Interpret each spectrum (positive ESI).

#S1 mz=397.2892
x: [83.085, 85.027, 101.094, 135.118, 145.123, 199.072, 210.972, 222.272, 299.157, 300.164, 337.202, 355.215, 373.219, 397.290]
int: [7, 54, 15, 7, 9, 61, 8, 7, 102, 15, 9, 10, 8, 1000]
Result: Composition C21H42NaO5+; not identified further. This ion alone may not settle the call. Retention 6.0 min.

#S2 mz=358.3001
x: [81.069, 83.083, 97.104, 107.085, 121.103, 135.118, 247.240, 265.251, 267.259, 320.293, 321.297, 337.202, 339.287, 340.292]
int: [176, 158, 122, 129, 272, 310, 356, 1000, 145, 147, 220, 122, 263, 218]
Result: Small ions: 135.118 C10H15+, 107.085 C8H11+, 81.069 C6H9+. Retention 6.0 min.

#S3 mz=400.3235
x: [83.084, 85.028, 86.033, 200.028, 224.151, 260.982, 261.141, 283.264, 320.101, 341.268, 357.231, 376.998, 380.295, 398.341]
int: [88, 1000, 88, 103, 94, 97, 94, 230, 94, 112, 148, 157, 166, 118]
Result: Small ions: 85.028 C4H5O2+, 83.084 C6H11+. Candidate ion formulas, none certain: C26H42NO2+ 0.25. Retention 6.5 min.

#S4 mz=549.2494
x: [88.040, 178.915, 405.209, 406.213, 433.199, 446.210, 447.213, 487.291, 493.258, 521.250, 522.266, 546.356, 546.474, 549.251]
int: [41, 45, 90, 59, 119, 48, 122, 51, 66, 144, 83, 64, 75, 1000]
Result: Mass differences fit CO to 521.250. Small ions: 88.040 C3H6NO2+. Retention 7.0 min.

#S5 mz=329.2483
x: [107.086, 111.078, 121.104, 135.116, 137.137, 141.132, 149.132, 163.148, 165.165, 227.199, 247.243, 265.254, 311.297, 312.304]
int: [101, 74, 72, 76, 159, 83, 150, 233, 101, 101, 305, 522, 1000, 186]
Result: Tentative composition C20H34NaO2+. This ion alone may not settle the call. Retention 7.5 min.

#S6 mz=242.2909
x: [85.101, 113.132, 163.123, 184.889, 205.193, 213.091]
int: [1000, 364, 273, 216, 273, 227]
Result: Unassigned. Retention 8.3 min.

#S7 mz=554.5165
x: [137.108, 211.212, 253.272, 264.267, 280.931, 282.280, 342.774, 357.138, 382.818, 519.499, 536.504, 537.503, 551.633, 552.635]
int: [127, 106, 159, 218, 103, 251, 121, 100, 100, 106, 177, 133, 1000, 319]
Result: Tentative composition C34H68NO4+. Some main peaks are unassigned, so the spectrum may be mixed. Retention 8.7 min.

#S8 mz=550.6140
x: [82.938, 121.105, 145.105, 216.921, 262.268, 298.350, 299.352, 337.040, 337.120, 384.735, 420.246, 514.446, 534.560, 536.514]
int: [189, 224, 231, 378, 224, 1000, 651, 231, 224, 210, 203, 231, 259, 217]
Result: No confident match or formula. Retention 9.2 min.

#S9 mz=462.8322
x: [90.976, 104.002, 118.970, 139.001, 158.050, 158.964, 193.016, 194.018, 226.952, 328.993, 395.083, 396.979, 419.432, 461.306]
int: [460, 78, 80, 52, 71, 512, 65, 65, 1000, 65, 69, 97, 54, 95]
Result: Reads as inorganic or metal-containing ion. This scan alone may not settle the call. (p = 0.70). Retention 9.9 min.

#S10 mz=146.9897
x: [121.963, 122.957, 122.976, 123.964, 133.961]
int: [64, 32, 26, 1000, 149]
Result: Reads as inorganic or metal-containing ion. (p = 0.80). Retention 10.5 min.

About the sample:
Organism: Homo sapiens
Instrument: impact
Sample metadata: time: day 6; clinical group: healthy; material: feces; method: C18 reverse phase, ESI positive, Maxis Impact HD; extract: ethanol-water (9:1)
Dataset: Malawi Legume Study
